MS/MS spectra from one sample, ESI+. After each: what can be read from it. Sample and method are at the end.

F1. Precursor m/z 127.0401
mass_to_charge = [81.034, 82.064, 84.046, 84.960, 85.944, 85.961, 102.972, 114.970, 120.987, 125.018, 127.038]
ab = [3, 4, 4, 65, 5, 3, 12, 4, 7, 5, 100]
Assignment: Reads as inorganic or metal-containing ion. Retention time: 0.7 min.

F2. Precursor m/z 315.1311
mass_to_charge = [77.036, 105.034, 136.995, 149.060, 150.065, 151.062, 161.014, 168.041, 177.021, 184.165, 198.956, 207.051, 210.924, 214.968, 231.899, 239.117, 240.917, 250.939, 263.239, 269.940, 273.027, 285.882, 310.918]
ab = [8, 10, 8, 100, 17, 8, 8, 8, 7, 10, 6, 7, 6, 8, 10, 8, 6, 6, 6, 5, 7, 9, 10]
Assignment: Ion formula probably C15H20N2NaO4+. Another ion of the same compound would help confirm this. Retention time: 0.8 min.
Peak formulas, by exact mass: 105.034 C7H5O+; 136.995 C3H2N2NaO3+; 149.060 C9H9O2+; 168.041 C9H7NNaO+

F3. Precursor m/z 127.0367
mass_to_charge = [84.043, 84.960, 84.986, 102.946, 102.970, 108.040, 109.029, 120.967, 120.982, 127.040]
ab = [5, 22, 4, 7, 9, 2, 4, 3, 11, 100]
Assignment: Reads as inorganic or metal-containing ion. Retention time: 0.9 min.

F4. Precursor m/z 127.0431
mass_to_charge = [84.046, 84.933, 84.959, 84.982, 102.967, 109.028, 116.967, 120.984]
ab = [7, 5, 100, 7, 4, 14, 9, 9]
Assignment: Reads as inorganic or metal-containing ion. Retention time: 0.9 min.

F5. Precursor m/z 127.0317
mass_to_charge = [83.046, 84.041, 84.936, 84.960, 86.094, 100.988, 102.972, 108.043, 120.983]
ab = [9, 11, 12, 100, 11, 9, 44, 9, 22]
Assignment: Reads as inorganic or metal-containing ion. Retention time: 1.1 min.

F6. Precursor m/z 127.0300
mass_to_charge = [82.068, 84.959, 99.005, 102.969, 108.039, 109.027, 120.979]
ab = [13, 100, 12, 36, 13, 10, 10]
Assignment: Reads as inorganic or metal-containing ion. Retention time: 1.3 min.

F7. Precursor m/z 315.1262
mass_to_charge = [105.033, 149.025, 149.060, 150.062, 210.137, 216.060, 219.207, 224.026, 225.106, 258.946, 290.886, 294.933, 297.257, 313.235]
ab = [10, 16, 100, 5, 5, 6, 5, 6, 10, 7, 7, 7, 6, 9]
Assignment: [M+H]+ of C18H18O5, probably Diethylene glycol dibenzoate, O=C(OCCOCCOC(=O)c1ccccc1)c1ccccc1. Retention time: 1.3 min.
Peak formulas, by exact mass: 105.033 C7H5O+ benzoyl; 149.060 C9H9O2+ (*CCOC(=O)c1ccccc1)
Candidates for C18H18O5 [M+H]+, with the chance of each: Diethylene glycol dibenzoate, O=C(OCCOCCOC(=O)c1ccccc1)c1ccccc1, p=83%; not listed, p=17%

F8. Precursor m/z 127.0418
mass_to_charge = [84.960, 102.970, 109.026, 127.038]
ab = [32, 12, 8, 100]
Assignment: Reads as inorganic or metal-containing ion. Retention time: 1.5 min.

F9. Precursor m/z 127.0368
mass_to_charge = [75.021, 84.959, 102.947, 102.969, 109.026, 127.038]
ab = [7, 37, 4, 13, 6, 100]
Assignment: Reads as inorganic or metal-containing ion. This scan alone may not settle the call. Retention time: 1.7 min.

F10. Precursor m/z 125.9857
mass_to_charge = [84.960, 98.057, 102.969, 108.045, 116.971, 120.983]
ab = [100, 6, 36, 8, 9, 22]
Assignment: Reads as calcium adduct ion (CaC3H4NO2+). Retention time: 2.5 min.

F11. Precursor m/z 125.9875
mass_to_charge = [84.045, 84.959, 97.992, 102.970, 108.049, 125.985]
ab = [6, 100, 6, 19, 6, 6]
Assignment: Reads as inorganic or metal-containing ion. Retention time: 2.8 min.

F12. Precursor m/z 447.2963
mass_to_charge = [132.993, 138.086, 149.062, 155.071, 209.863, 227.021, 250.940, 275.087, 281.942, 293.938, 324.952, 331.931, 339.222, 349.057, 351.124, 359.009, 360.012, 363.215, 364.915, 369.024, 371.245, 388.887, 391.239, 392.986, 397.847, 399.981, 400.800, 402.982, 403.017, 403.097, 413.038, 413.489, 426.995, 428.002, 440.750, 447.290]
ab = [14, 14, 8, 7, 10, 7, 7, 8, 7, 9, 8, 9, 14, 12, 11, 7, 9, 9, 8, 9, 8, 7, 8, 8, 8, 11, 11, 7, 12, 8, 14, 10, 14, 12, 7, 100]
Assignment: Ion formula probably C21H44NaO8+. Another ion of the same compound would help confirm this. Much of the strong signal is not assigned to this ion. Retention time: 3.9 min.

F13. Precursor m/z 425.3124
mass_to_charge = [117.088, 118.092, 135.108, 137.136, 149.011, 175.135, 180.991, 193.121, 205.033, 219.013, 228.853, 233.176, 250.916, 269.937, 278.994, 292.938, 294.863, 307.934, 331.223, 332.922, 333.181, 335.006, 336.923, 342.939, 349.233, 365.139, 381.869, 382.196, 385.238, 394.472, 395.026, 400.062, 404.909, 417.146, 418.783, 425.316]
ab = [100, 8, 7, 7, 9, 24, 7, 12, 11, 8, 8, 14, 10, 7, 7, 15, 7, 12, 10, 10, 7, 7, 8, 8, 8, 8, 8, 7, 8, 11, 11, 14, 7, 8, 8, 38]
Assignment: Ion formula probably C21H45O8+. Much of the strong signal is not assigned to this ion. Retention time: 3.9 min.

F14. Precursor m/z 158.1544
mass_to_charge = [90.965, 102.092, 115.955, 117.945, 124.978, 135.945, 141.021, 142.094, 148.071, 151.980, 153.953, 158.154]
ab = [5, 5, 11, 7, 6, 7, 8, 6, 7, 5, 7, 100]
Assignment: Ion formula probably C9H20NO+. This scan alone may not settle the call. Retention time: 4.2 min.

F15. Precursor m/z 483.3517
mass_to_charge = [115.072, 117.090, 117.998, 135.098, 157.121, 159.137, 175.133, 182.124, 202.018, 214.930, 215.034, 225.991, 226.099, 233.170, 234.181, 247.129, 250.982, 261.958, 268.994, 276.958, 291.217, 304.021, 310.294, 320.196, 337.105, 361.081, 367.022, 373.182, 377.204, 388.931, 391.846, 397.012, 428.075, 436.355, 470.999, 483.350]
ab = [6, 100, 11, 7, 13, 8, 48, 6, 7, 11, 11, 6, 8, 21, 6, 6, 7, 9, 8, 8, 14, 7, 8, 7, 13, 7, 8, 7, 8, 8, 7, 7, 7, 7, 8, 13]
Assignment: [M+H]+ of C24H50O9, probably PPG (8), CC(O)COC(C)COC(C)COC(C)COC(C)COC(C)COC(C)COC(C)CO. Likely class: Organooxygen compounds. Retention time: 4.3 min.
Peak formulas, by exact mass: 117.090 C6H13O2+; 157.121 C9H17O2+; 159.137 C9H19O2+; 175.133 C9H19O3+; 291.217 C15H31O5+; 483.350 C24H51O9+ (precursor)
Candidates for C24H50O9 [M+H]+, with the chance of each: PPG (8), CC(O)COC(C)COC(C)COC(C)COC(C)COC(C)COC(C)COC(C)CO, p=83%; CC(O)COC(C)COC(C)COC(C)COCC(C)OCC(C)OCC(C)OCC(C)O, p=3%; not listed, p=14%

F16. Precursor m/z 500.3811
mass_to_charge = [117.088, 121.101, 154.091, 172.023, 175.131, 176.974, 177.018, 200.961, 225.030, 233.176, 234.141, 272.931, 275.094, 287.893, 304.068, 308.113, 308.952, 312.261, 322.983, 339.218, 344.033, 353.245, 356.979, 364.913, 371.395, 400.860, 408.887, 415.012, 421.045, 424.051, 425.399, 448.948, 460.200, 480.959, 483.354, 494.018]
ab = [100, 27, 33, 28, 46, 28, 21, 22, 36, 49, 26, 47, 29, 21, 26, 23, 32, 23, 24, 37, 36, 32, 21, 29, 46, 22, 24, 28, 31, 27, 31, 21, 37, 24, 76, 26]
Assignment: Precursor loses NH3 to 483.354. Fragments with one fitting formula: 121.101 C9H13+. No formula scored well. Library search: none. Retention time: 4.3 min.

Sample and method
MS platform: impact
Method: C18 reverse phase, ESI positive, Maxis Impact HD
Run type: blank
Study: Malawi Legume Study
Repository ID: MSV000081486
